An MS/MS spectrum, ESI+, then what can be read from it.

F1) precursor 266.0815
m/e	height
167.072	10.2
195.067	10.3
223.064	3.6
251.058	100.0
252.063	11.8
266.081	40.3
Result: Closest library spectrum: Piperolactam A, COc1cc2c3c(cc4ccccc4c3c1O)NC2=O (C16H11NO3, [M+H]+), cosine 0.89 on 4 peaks; too weak to name it. Tentative formulas, best first: C16H12NO3+ (38% of fragment height). The first would be C16H11NO3 as [M+H]+. Eluted at 315 s.

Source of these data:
Source given for the study: food metagenome
Mass spectrometer: maXis
Extract: ethanol-water (19:1)
Method: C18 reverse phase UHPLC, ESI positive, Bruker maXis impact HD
Material: Octopus_cooked_NS_as_to_cooking_method
Setting: solid material, frozen
Title: GFOP - Food - Beverage - Data set 1
Tags: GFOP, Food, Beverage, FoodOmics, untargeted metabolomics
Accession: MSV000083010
